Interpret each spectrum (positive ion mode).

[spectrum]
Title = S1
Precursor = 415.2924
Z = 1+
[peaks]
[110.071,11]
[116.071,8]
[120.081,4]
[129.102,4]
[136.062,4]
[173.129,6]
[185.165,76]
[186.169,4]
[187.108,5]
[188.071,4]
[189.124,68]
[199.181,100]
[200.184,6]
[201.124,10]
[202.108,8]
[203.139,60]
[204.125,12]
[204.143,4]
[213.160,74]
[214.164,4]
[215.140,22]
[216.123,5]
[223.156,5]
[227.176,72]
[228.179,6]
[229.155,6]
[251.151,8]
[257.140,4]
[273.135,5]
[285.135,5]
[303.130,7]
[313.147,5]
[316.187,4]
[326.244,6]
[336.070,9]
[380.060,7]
Tentative composition C20H39N4O5+. RT = 144 s.
Annotated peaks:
- 326.244 C17H32N3O3+ (loss of C3H7NO2)
- 316.187 C14H26N3O5+ (loss of C6H13N)
- 229.155 C11H21N2O3+
- 227.176 C12H23N2O2+
- 223.156 C11H19N4O+
- 216.123 C10H18NO4+
- 215.140 C10H19N2O3+
- 213.160 C11H21N2O2+
- 203.139 C9H19N2O3+
- 202.108 C9H16NO4+
- 201.124 C9H17N2O3+
- 199.181 C11H23N2O+
- 189.124 C8H17N2O3+
- 187.108 C8H15N2O3+
- 185.165 C10H21N2O+
- 173.129 C8H17N2O2+
- 116.071 C5H10NO2+
- 110.071 C5H8N3+

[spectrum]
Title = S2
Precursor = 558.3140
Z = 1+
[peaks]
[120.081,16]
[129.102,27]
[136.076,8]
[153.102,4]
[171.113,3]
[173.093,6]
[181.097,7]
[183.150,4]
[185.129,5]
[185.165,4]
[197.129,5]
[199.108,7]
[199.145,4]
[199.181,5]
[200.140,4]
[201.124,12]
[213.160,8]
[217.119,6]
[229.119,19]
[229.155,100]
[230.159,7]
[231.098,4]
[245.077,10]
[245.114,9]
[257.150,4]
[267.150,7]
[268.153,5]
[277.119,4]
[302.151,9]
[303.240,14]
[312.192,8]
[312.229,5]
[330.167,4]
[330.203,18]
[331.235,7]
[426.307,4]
Likely formula C25H43N5O9 ([M+H]+, ion C25H44N5O9+). RT = 145 s.
Chance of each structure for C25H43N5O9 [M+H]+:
- 0.11 CCC(C)C(NC(=O)C1CCCN1C(=O)C(NC(=O)C(NC(=O)C(N)CC(=O)O)C(C)CC)C(C)O)C(=O)O (in silico)
- 0.89 other
Annotated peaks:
- 331.235 C15H31N4O4+
- 330.203 C15H28N3O5+
- 330.167 C14H24N3O6+
- 312.229 C16H30N3O3+
- 312.192 C15H26N3O4+
- 303.240 C14H31N4O3+
- 302.151 C16H20N3O3+
- 267.150 C17H19N2O+
- 257.150 C12H21N2O4+
- 245.114 C10H17N2O5+
- 245.077 C9H13N2O6+
- 229.155 C11H21N2O3+
- 229.119 C10H17N2O4+
- 217.119 C9H17N2O4+
- 213.160 C11H21N2O2+
- 201.124 C9H17N2O3+
- 199.181 C11H23N2O+
- 199.145 C10H19N2O2+
- 199.108 C9H15N2O3+
- 197.129 C10H17N2O2+
- 185.129 C9H17N2O2+
- 181.097 C9H13N2O2+
- 173.093 C7H13N2O3+
- 153.102 C8H13N2O+
- 136.076 C8H10NO+
- 129.102 C6H13N2O+
- 120.081 C8H10N+

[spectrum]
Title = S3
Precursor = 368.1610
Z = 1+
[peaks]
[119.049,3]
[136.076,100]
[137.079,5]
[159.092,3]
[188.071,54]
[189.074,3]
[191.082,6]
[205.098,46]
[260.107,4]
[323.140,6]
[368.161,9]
Likely YW dipeptide, NC(Cc1ccc(O)cc1)C(=O)NC(Cc1c[nH]c2ccccc12)C(=O)O or a close isomer (C20H21N3O4, [M+H]+). Class: Carboxylic acids and derivatives. RT = 145 s.
Chance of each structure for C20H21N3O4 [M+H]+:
- 0.75 YW dipeptide, NC(Cc1ccc(O)cc1)C(=O)NC(Cc1c[nH]c2ccccc12)C(=O)O
- 0.25 other
Annotated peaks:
- 368.161 C20H22N3O4+ precursor
- 323.140 C19H19N2O3+ (loss of CH3NO)
- 260.107 C18H14NO+
- 205.098 C11H13N2O2+
- 191.082 C10H11N2O2+
- 188.071 C11H10NO2+
- 136.076 C8H10NO+

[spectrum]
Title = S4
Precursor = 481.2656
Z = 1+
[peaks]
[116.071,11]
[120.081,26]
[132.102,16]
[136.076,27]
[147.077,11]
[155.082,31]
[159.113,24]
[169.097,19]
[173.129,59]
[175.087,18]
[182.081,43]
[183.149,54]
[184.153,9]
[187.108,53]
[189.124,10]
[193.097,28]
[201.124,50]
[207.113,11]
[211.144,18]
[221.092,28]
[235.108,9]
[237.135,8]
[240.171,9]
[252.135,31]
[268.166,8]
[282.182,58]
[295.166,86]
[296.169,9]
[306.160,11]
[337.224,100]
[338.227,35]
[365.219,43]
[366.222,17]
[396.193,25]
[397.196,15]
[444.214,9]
By mass alone: 173.129 C8H17N2O2+, 169.097 C8H13N2O2+, 159.113 C7H15N2O2+, 155.082 C7H11N2O2+, 147.077 C5H11N2O3+, 136.076 C8H10NO+, 132.102 C6H14NO2+, 120.081 C8H10N+, 116.071 C5H10NO2+. Ranked ion formulas (unconfirmed): C23H37N4O7+ (score 0.16, explains 95%). RT = 146 s

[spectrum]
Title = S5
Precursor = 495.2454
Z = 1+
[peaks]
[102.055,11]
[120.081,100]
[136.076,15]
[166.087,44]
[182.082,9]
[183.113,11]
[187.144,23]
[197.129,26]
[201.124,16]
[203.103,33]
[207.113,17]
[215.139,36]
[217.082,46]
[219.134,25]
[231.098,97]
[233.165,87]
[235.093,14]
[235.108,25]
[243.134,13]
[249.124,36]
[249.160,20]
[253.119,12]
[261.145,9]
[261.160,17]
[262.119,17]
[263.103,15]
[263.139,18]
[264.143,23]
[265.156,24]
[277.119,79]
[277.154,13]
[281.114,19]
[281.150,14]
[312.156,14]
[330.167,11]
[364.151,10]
Tentative composition C23H35N4O8+. RT = 147 s.
Annotated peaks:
- 364.151 C17H22N3O6+
- 330.167 C14H24N3O6+
- 312.156 C14H22N3O5+
- 281.150 C14H21N2O4+
- 281.114 C13H17N2O5+
- 277.154 C15H21N2O3+
- 277.119 C14H17N2O4+
- 265.156 C14H21N2O3+
- 263.139 C14H19N2O3+
- 263.103 C13H15N2O4+
- 262.119 C13H16N3O3+
- 261.160 C15H21N2O2+
- 261.145 C11H21N2O5+
- 253.119 C12H17N2O4+
- 249.160 C14H21N2O2+
- 249.124 C13H17N2O3+
- 243.134 C11H19N2O4+
- 235.108 C12H15N2O3+
- 235.093 C8H15N2O6+
- 233.165 C14H21N2O+
- 231.098 C9H15N2O5+
- 219.134 C9H19N2O4+
- 217.082 C8H13N2O5+
- 215.139 C10H19N2O3+
- 207.113 C11H15N2O2+
- 203.103 C8H15N2O4+
- 201.124 C9H17N2O3+
- 197.129 C10H17N2O2+
- 187.144 C9H19N2O2+
- 183.113 C9H15N2O2+
- 182.082 C9H12NO3+
- 166.087 C9H12NO2+
- 136.076 C8H10NO+
- 120.081 C8H10N+
- 102.055 C4H8NO2+

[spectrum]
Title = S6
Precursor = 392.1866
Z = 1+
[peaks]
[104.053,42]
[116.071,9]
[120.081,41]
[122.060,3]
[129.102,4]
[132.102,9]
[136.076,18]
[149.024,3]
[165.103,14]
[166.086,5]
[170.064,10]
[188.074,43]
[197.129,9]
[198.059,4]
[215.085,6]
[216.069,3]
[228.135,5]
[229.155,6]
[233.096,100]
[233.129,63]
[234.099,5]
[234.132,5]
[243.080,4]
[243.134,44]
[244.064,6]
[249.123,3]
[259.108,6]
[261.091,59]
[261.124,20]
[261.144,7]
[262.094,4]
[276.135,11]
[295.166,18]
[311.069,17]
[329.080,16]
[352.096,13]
By mass alone: 165.103 C9H13N2O+, 136.076 C8H10NO+, 132.102 C6H14NO2+, 120.081 C8H10N+, 116.071 C5H10NO2+. RT = 147 s

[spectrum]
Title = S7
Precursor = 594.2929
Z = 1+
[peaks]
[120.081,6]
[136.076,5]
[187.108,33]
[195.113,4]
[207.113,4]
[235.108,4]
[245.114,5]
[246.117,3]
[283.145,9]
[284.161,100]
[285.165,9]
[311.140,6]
Tentative composition C31H40N5O7+. RT = 147 s.
Annotated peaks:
- 311.140 C18H19N2O3+
- 284.161 C13H22N3O4+
- 283.145 C17H19N2O2+
- 245.114 C10H17N2O5+
- 207.113 C11H15N2O2+
- 187.108 C8H15N2O3+
- 136.076 C8H10NO+
- 120.081 C8H10N+

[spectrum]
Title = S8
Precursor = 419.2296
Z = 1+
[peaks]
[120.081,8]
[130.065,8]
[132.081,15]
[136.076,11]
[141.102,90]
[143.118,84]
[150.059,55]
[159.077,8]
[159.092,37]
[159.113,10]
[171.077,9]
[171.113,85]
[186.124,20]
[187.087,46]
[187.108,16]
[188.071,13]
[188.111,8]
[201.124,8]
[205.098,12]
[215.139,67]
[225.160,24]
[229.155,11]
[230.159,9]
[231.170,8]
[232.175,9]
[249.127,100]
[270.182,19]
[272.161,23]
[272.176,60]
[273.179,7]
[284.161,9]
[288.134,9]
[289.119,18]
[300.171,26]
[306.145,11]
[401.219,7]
Likely formula C21H30N4O5 ([M+H]+, ion C21H31N4O5+). RT = 150 s.
Chance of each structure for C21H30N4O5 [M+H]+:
- 0.08 CCC(C)C(NC(=O)C(N)Cc1c[nH]c2ccccc12)C(=O)NC(C(=O)O)C(C)O
- 0.07 CC(C)CC(NC(=O)C(N)Cc1c[nH]c2ccccc12)C(=O)NC(C(=O)O)C(C)O
- 0.85 other
Annotated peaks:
- 401.219 C21H29N4O4+ (loss of H2O)
- 306.145 C15H20N3O4+
- 300.171 C17H22N3O2+
- 289.119 C15H17N2O4+
- 288.134 C15H18N3O3+
- 284.161 C13H22N3O4+
- 272.176 C16H22N3O+
- 272.161 C12H22N3O4+
- 270.182 C13H24N3O3+
- 249.127 C18H17O+
- 231.170 C11H23N2O3+
- 229.155 C11H21N2O3+
- 225.160 C12H21N2O2+
- 215.139 C10H19N2O3+
- 205.098 C11H13N2O2+
- 201.124 C9H17N2O3+
- 188.071 C11H10NO2+
- 187.108 C8H15N2O3+
- 187.087 C11H11N2O+
- 186.124 C8H16N3O2+
- 171.113 C8H15N2O2+
- 171.077 C7H11N2O3+
- 159.113 C7H15N2O2+
- 159.092 C10H11N2+
- 159.077 C6H11N2O3+
- 143.118 C7H15N2O+
- 141.102 C7H13N2O+
- 136.076 C8H10NO+
- 132.081 C9H10N+
- 130.065 C9H8N+
- 120.081 C8H10N+

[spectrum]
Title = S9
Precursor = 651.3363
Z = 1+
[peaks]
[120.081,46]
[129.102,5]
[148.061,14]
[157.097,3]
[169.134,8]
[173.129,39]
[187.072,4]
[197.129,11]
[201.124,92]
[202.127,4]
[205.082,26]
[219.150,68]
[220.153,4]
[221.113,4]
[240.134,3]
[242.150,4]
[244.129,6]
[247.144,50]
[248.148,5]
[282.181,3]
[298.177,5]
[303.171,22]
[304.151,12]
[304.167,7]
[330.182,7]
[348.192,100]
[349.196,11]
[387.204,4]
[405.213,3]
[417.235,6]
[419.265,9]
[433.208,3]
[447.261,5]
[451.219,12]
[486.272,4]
Tentative composition C30H47N6O10+. RT = 150 s.
Chance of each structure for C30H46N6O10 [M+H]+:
- 0.06 CC(C)CC(NC(=O)C(CO)NC(=O)CNC(=O)C(CC(C)C)NC(=O)C(CC(=O)O)NC(=O)C(N)Cc1ccccc1)C(=O)O
- 0.05 CC(C)C(NC(=O)CNC(=O)C(CCC(=O)O)NC(=O)C(Cc1ccccc1)NC(=O)C(NC(=O)C(N)C(C)O)C(C)C)C(=O)O (in silico)
- 0.03 CC(C)C(NC(=O)CNC(=O)C(NC(=O)C(N)C(C)O)C(C)C)C(=O)NC(Cc1ccccc1)C(=O)NC(CCC(=O)O)C(=O)O (in silico)
- 0.86 other
Annotated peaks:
- 486.272 C25H36N5O5+
- 451.219 C21H31N4O7+
- 447.261 C23H35N4O5+
- 417.235 C18H33N4O7+
- 387.204 C20H27N4O4+
- 348.192 C18H26N3O4+
- 330.182 C18H24N3O3+
- 304.167 C16H22N3O3+
- 304.151 C12H22N3O6+
- 303.171 C17H23N2O3+
- 298.177 C14H24N3O4+
- 247.144 C14H19N2O2+
- 244.129 C10H18N3O4+
- 242.150 C11H20N3O3+
- 219.150 C13H19N2O+
- 205.082 C7H13N2O5+
- 201.124 C9H17N2O3+
- 197.129 C10H17N2O2+
- 187.072 C7H11N2O4+
- 173.129 C8H17N2O2+
- 169.134 C9H17N2O+
- 148.061 C5H10NO4+
- 129.102 C6H13N2O+
- 120.081 C8H10N+

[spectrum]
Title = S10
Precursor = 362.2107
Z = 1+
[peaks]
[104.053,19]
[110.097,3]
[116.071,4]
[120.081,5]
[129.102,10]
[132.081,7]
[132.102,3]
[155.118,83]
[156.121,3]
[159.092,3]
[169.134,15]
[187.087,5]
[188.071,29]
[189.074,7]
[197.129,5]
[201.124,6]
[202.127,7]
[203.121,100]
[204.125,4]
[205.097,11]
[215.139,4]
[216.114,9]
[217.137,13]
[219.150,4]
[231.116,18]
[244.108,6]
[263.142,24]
Tentatively Met-Val-Leu, CSCCC(N)C(=O)NC(C(=O)NC(CC(C)C)C(=O)O)C(C)C or a related isomer (C16H31N3O4S, [M+H]+). RT = 151 s.
Annotated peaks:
- 263.142 C11H23N2O3S+ (loss of C5H9NO)
- 231.116 C10H19N2O2S+
- 217.137 C10H21N2OS+
- 215.139 C10H19N2O3+
- 203.121 C9H19N2OS+
- 202.127 C10H20NOS+
- 201.124 C9H17N2O3+
- 197.129 C10H17N2O2+
- 188.071 C11H10NO2+
- 187.087 C11H11N2O+
- 169.134 C9H17N2O+
- 155.118 C8H15N2O+
- 132.081 C9H10N+
- 129.102 C6H13N2O+
- 120.081 C8H10N+
- 104.053 C4H10NS+

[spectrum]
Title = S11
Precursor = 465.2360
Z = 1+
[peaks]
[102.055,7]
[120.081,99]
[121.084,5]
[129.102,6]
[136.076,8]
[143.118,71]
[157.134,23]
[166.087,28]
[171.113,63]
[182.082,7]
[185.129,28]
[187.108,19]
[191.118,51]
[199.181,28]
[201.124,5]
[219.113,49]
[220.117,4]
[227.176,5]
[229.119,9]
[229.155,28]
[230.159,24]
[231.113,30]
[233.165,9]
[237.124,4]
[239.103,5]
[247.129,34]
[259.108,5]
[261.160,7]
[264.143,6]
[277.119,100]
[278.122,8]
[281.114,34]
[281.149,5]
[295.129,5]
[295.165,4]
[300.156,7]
By mass alone: 171.113 C8H15N2O2+, 166.087 C9H12NO2+, 157.134 C8H17N2O+, 143.118 C7H15N2O+, 136.076 C8H10NO+, 129.102 C6H13N2O+, 120.081 C8H10N+, 102.055 C4H8NO2+. RT = 152 s

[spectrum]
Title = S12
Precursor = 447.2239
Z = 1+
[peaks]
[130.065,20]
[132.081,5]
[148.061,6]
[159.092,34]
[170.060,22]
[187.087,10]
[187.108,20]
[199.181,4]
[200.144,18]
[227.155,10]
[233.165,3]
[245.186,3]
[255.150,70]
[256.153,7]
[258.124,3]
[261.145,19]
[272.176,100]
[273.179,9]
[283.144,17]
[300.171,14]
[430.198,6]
Tentatively CC(C)CC(NC(=O)C(N)Cc1c[nH]c2ccccc12)C(=O)NC(CCC(=O)O)C(=O)O or a related isomer (C22H30N4O6, [M+H]+). Class: Polypeptides. RT = 153 s.
Chance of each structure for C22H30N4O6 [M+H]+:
- 0.26 CC(C)CC(NC(=O)C(N)Cc1c[nH]c2ccccc12)C(=O)NC(CCC(=O)O)C(=O)O
- 0.07 CCC(C)C(NC(=O)C(N)Cc1c[nH]c2ccccc12)C(=O)NC(CCC(=O)O)C(=O)O
- 0.67 other
Annotated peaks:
- 430.198 C22H28N3O6+ (loss of NH3)
- 300.171 C17H22N3O2+
- 283.144 C17H19N2O2+
- 272.176 C16H22N3O+
- 261.145 C11H21N2O5+
- 255.150 C16H19N2O+
- 227.155 C15H19N2+
- 200.144 C14H18N+
- 199.181 C11H23N2O+
- 187.108 C8H15N2O3+
- 187.087 C11H11N2O+
- 170.060 C11H8NO+
- 159.092 C10H11N2+
- 148.061 C5H10NO4+
- 132.081 C9H10N+
- 130.065 C9H8N+

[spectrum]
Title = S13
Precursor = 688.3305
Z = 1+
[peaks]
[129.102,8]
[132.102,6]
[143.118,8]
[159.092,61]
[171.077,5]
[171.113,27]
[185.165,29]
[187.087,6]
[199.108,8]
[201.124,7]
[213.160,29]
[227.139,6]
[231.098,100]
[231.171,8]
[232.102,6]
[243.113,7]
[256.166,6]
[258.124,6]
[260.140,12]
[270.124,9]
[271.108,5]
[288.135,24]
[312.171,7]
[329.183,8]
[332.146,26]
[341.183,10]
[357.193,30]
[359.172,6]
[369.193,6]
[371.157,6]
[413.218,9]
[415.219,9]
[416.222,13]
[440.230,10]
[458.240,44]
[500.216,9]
Tentative composition C32H46N7O10+. RT = 154 s.
Annotated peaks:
- 440.230 C23H30N5O4+
- 416.222 C27H30NO3+
- 415.219 C18H31N4O7+
- 371.157 C15H23N4O7+
- 369.193 C20H25N4O3+
- 359.172 C18H23N4O4+
- 357.193 C19H25N4O3+
- 341.183 C15H25N4O5+
- 332.146 C13H22N3O7+
- 329.183 C14H25N4O5+
- 312.171 C18H22N3O2+
- 288.135 C15H18N3O3+
- 271.108 C15H15N2O3+
- 270.124 C15H16N3O2+
- 260.140 C14H18N3O2+
- 258.124 C14H16N3O2+
- 256.166 C12H22N3O3+
- 243.113 C14H15N2O2+
- 231.171 C11H23N2O3+
- 231.098 C9H15N2O5+
- 227.139 C11H19N2O3+
- 213.160 C11H21N2O2+
- 201.124 C9H17N2O3+
- 199.108 C9H15N2O3+
- 187.087 C11H11N2O+
- 185.165 C10H21N2O+
- 171.113 C8H15N2O2+
- 171.077 C7H11N2O3+
- 159.092 C10H11N2+
- 143.118 C7H15N2O+
- 132.102 C6H14NO2+
- 129.102 C6H13N2O+

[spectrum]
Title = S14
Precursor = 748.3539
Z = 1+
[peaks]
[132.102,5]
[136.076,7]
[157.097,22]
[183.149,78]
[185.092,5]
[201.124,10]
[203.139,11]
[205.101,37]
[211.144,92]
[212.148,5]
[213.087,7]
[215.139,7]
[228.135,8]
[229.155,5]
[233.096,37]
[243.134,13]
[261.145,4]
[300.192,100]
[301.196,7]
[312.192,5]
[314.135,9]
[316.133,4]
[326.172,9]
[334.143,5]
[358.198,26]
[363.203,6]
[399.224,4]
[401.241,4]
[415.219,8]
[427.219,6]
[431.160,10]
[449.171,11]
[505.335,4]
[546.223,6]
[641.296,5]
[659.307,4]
By mass alone: 157.097 C7H13N2O2+, 136.076 C8H10NO+. RT = 155 s

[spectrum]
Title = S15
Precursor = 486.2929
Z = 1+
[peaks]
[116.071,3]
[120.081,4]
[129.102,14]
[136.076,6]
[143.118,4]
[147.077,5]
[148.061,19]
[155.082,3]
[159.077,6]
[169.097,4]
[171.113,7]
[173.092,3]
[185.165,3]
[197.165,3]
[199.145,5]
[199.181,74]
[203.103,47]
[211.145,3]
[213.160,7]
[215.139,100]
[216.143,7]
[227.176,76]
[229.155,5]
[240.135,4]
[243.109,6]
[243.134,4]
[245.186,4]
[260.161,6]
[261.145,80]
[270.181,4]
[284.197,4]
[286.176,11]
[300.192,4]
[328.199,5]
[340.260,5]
Tentative composition C22H40N5O7+. RT = 155 s.
Annotated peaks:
- 340.260 C18H34N3O3+
- 328.199 C14H26N5O4+
- 286.176 C13H24N3O4+
- 261.145 C11H21N2O5+
- 260.161 C11H22N3O4+
- 245.186 C12H25N2O3+
- 243.134 C11H19N2O4+
- 243.109 C9H15N4O4+
- 229.155 C11H21N2O3+
- 227.176 C12H23N2O2+
- 215.139 C10H19N2O3+
- 213.160 C11H21N2O2+
- 203.103 C8H15N2O4+
- 199.181 C11H23N2O+
- 199.145 C10H19N2O2+
- 171.113 C8H15N2O2+
- 159.077 C6H11N2O3+
- 148.061 C5H10NO4+
- 147.077 C5H11N2O3+
- 136.076 C8H10NO+
- 129.102 C6H13N2O+

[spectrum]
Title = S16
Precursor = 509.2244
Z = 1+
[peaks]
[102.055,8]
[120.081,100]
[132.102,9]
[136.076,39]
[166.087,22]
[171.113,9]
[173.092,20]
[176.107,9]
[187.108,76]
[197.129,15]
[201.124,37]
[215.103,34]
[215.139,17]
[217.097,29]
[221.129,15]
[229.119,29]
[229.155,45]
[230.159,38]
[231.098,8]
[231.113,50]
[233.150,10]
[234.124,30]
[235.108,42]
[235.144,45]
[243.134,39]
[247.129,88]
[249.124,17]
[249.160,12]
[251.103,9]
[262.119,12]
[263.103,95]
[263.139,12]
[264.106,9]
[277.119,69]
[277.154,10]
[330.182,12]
Tentative composition C23H33N4O9+. RT = 157 s.
Annotated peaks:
- 330.182 C18H24N3O3+
- 277.154 C15H21N2O3+
- 277.119 C14H17N2O4+
- 263.139 C14H19N2O3+
- 263.103 C13H15N2O4+
- 262.119 C13H16N3O3+
- 251.103 C12H15N2O4+
- 249.160 C14H21N2O2+
- 249.124 C13H17N2O3+
- 247.129 C10H19N2O5+
- 243.134 C11H19N2O4+
- 235.144 C13H19N2O2+
- 235.108 C12H15N2O3+
- 234.124 C12H16N3O2+
- 233.150 C10H21N2O4+
- 231.113 C13H15N2O2+
- 231.098 C9H15N2O5+
- 229.155 C11H21N2O3+
- 229.119 C10H17N2O4+
- 221.129 C12H17N2O2+
- 217.097 C12H13N2O2+
- 215.139 C10H19N2O3+
- 215.103 C9H15N2O4+
- 201.124 C9H17N2O3+
- 197.129 C10H17N2O2+
- 187.108 C8H15N2O3+
- 176.107 C11H14NO+
- 173.092 C7H13N2O3+
- 171.113 C8H15N2O2+
- 166.087 C9H12NO2+
- 136.076 C8H10NO+
- 132.102 C6H14NO2+
- 120.081 C8H10N+
- 102.055 C4H8NO2+

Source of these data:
Organism or sample type: Streptomyces sp.
Mass spectrometer: Q Exactive
Preparation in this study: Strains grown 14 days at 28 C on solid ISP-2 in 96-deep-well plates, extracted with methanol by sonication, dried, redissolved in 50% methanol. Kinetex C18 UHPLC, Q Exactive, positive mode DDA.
Sample: extract: methanol; method: C18 reversed phase, positive mode DDA, Q Exactive; medium: ISP-2 agar; time: 14 days; material: culture extract
Data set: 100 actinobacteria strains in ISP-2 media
